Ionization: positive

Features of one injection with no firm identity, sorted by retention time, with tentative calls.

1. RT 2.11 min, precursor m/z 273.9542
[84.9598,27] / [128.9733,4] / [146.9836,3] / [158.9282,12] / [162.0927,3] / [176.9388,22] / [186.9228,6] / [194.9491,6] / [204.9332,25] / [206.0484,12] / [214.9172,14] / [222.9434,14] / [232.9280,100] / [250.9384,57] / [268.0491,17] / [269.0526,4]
Reads as inorganic or metal-containing ion. Confidence 0.80.

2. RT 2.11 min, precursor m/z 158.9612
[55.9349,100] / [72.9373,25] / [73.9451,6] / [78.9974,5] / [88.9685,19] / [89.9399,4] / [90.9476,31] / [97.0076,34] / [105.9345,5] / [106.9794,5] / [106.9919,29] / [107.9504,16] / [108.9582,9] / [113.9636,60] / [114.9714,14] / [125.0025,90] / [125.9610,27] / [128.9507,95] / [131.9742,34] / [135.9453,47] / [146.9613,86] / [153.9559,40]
Reads as inorganic or metal-containing ion. Confidence 0.80.

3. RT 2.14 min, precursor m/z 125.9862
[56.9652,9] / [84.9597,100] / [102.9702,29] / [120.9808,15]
Reads as calcium adduct ion (CaC3H4NO2+). Confidence 0.65.

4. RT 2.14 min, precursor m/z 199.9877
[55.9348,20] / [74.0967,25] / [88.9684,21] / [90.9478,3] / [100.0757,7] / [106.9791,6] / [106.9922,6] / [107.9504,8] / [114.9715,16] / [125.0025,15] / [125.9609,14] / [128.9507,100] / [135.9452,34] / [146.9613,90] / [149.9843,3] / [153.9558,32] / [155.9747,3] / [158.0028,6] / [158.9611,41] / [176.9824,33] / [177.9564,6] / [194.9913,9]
Reads as inorganic or metal-containing ion. Confidence 0.80.

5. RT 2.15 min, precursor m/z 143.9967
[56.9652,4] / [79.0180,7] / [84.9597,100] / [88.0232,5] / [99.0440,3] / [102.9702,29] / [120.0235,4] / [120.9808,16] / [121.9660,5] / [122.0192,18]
Reads as inorganic or metal-containing ion. Confidence 0.80.

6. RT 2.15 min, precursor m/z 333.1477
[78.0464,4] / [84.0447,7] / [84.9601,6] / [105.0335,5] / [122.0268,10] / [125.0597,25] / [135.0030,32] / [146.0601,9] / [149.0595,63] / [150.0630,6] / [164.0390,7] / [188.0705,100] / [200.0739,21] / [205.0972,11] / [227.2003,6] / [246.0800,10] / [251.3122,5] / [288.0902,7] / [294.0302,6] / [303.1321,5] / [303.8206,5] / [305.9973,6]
Tentative composition C14H25N2O5S+. Confidence 0.52.
Peak assignments: 84.0447 = C4H6NO+; 105.0335 = C7H5O+; 122.0268 = C3H8NO2S+; 125.0597 = C7H9O2+; 135.0030 = C2H3N2O5+ (loss of C12H22S); 146.0601 = C9H8NO+ (loss of C5H17NO4S); 149.0595 = C9H9O2+ (loss of C5H16N2O3S); 188.0705 = C11H10NO2+ (loss of C3H15NO3S); 200.0739 = C9H14NO2S+ (loss of C5H11NO3); 205.0972 = C11H13N2O2+ (loss of C3H12O3S); 246.0800 = C10H16NO4S+ (loss of C4H9NO); 288.0902 = C12H18NO5S+ (loss of C2H7N)

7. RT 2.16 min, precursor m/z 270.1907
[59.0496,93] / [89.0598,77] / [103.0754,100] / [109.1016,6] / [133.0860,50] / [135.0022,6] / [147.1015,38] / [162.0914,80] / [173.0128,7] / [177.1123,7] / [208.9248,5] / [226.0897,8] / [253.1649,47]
Likely 2,5,8,11,14-Pentaoxahexadecan-16-ol, COCCOCCOCCOCCOCCO (C11H24O6, [M+NH4]+). Class: Organooxygen compounds. Confidence 0.89.
Chance of each structure for C11H24O6 [M+NH4]+: 2,5,8,11,14-Pentaoxahexadecan-16-ol, COCCOCCOCCOCCOCCO: 89%; other: 11%
Peak assignments: 59.0496 = C3H7O+; 89.0598 = C4H9O2+ (loss of C7H19NO4); 103.0754 = C5H11O2+ (*CCOCCOC); 109.1016 = C8H13+ (loss of C3H15NO6); 133.0860 = C6H13O3+ (loss of C5H15NO3); 147.1015 = C7H15O3+ (*CCOCCOCCOC); 177.1123 = C8H17O4+ (loss of C3H11NO2); 253.1649 = C11H25O6+ (loss of NH3)

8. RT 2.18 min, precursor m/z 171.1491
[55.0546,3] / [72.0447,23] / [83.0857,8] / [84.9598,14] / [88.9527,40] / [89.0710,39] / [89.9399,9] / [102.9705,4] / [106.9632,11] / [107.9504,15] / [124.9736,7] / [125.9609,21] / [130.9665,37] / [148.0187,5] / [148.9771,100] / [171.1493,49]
Tentative composition C9H19N2O+. Some main peaks are unassigned, so the spectrum may be mixed.

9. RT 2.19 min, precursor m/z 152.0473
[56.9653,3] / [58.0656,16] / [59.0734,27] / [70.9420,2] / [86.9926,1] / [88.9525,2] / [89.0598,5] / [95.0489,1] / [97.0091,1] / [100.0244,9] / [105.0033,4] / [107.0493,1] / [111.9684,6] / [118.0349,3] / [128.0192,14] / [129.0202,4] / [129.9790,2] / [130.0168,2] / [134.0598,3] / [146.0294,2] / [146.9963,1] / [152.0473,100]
Low-mass fragments fit 89.0598 C4H9O2+, 58.0656 C3H8N+. No confident formula. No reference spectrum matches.

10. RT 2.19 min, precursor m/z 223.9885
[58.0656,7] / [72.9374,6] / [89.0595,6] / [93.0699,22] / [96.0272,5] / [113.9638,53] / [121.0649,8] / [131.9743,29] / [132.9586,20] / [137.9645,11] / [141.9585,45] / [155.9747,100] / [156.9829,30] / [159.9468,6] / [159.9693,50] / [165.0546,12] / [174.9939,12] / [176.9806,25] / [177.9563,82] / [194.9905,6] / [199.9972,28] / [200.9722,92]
Reads as inorganic or metal-containing ion. Confidence 0.80.

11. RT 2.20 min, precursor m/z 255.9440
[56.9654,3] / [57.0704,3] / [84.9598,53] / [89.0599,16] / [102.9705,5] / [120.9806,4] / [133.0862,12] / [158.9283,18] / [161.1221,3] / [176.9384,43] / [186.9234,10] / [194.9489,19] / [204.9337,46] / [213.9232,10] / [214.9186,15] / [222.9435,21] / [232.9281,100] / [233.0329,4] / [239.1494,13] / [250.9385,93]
Reads as inorganic or metal-containing ion. Confidence 0.80.

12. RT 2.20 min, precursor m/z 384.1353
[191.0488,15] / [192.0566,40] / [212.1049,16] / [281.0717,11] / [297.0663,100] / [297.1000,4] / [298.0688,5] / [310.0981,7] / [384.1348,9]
Tentative formulas, best first: C21H23NO4P+ (72% of fragment height). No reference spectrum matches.

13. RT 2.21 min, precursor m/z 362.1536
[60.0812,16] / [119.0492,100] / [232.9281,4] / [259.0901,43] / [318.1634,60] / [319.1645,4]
Precursor loses CO2 to 318.1634. Low-mass fragments fit 60.0812 C3H10N+. Tentative formulas, best first: C18H24N3O3S+ (72% of fragment height). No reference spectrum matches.

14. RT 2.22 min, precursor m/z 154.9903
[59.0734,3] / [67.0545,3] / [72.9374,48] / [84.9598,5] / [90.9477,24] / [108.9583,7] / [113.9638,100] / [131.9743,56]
Reads as inorganic or metal-containing ion. Confidence 0.80.

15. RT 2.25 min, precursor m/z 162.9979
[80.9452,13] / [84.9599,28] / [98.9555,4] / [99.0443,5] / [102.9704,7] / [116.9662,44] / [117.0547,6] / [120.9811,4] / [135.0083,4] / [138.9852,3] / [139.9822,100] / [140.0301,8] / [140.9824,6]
Reads as inorganic or metal-containing ion. This scan alone may not settle the call. Confidence 0.78.

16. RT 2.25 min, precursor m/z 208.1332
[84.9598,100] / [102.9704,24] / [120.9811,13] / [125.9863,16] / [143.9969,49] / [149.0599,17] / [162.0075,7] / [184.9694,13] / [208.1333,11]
Tentative composition C12H18NO2+. Some main peaks are unassigned, so the spectrum may be mixed.

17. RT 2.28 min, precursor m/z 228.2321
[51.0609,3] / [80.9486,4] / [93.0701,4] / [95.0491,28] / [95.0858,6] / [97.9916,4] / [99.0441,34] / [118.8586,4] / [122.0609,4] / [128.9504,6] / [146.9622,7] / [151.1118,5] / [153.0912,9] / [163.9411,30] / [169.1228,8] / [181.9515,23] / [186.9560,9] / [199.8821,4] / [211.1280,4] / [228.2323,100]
Reads as inorganic or metal-containing ion. This scan alone may not settle the call. Confidence 0.78.

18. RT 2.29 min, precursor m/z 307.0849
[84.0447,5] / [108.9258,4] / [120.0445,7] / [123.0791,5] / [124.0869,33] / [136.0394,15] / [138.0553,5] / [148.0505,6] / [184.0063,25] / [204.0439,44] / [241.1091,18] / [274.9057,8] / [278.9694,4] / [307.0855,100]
Likely Cc1cc(C)nc(NS(=O)(=O)c2ccc(NC=O)cc2)n1 (C13H14N4O3S, [M+H]+). Class: Benzene and substituted derivatives. Confidence 0.71.
Chance of each structure for C13H14N4O3S [M+H]+: Cc1cc(C)nc(NS(=O)(=O)c2ccc(NC=O)cc2)n1: 71%; other: 29%
Peak assignments: 84.0447 = C4H6NO+; 120.0445 = C7H6NO+ (*c1ccc(NC=O)cc1); 123.0791 = C6H9N3+•; 124.0869 = C6H10N3+ (*Nc1nc(C)cc(C)n1); 136.0394 = C7H6NO2+ (loss of C6H9N3OS); 138.0553 = C7H8NO2+ (loss of C6H7N3OS); 148.0505 = C7H6N3O+ (loss of C6H9NO2S); 184.0063 = C7H6NO3S+ (*S(=O)(=O)c1ccc(NC=O)cc1); 204.0439 = C6H10N3O3S+ (loss of C7H5N); 241.1091 = C13H13N4O+ (loss of H2O2S); 307.0855 = C13H15N4O3S+ precursor

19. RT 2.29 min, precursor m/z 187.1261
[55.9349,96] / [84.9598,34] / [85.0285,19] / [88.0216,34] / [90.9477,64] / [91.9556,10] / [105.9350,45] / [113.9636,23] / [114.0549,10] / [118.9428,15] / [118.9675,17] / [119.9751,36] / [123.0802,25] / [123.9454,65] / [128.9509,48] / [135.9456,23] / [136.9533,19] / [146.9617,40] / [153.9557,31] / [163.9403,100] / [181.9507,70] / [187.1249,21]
Reads as inorganic or metal-containing ion. This scan alone may not settle the call. Confidence 0.78.

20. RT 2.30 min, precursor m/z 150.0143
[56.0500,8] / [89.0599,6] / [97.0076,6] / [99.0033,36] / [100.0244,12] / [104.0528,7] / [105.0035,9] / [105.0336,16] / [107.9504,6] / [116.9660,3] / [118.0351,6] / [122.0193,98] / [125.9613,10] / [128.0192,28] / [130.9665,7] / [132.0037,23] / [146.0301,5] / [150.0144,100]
Precursor loses H2O to 132.0037, CO to 122.0193. No confident formula. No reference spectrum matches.

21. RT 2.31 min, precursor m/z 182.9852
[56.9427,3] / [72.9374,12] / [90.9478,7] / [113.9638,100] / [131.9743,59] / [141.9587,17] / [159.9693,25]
Reads as inorganic or metal-containing ion. Confidence 0.80.

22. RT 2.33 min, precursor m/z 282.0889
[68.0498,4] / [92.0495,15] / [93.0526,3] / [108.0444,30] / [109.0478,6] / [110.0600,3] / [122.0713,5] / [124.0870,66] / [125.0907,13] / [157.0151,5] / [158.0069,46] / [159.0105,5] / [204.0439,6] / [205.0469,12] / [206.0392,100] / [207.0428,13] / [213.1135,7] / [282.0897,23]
Low-mass fragments fit 124.0870 C6H10N3+, 108.0444 C6H6NO+, 92.0495 C6H6N+. No confident formula. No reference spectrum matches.
